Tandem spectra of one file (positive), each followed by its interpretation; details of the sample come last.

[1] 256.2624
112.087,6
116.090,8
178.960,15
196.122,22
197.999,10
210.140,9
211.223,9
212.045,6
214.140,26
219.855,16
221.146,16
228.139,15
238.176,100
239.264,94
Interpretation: Best ion formula, uncertain: C16H34NO+. Retention time: 4456 s.

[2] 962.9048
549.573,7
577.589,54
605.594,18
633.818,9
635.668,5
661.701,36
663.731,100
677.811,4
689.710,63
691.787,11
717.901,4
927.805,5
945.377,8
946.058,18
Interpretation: Best ion formula, uncertain: C61H120NO6+. Retention time: 4443 s.

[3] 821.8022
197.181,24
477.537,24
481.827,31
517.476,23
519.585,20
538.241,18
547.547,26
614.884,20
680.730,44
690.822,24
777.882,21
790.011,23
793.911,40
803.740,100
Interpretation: Best ion formula, uncertain: C52H105N2O4+. This ion alone may not settle the call. Retention time: 4408 s.

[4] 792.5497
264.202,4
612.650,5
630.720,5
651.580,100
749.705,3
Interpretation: Ion formula C45H79NO8P+; adduct and structure open. This scan alone may not settle the call. Retention time: 4452 s.

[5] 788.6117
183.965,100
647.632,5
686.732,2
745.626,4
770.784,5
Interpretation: Best ion formula, uncertain: C44H87NO8P+. Retention time: 4412 s.

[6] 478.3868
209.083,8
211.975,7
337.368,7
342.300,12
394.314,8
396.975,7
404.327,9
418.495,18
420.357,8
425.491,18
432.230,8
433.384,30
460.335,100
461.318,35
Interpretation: Best ion formula, uncertain: C29H52NO4+. Retention time: 4413 s.

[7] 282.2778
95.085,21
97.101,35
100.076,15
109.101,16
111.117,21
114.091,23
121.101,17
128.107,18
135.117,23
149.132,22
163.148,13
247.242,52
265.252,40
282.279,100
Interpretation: A weak lead: FA 18:1 amide, C18H35NO, [M+H]+. Confidence 0.53. Retention time: 4448 s.
Assigned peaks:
m/z 95.085 C7H11+
m/z 97.101 C7H13+
m/z 100.076 C5H10NO+
m/z 109.101 C8H13+
m/z 111.117 C8H15+
m/z 114.091 C6H12NO+
m/z 121.101 C9H13+
m/z 128.107 C7H14NO+
m/z 135.117 C10H15+
m/z 149.132 C11H17+
m/z 247.242 C18H31+
m/z 265.252 C18H33O+
m/z 282.279 C18H36NO+ (precursor)

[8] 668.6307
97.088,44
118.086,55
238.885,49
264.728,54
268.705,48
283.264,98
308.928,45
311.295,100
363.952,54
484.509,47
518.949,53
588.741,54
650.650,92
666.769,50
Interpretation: Best ion formula, uncertain: C45H82NO2+. Retention time: 4419 s.

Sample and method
Source: Mus musculus
MS platform: LTQ Orbitrap Velos
Preparation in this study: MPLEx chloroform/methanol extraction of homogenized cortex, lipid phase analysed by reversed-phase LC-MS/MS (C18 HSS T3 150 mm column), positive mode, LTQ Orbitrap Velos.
Extract: MPLEx chloroform/methanol, lipid phase
Method: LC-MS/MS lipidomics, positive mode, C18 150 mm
Strain: C57BL/6J
Treatment: mock (PBS)
Time: 2 days
Material: brain cortex
Project: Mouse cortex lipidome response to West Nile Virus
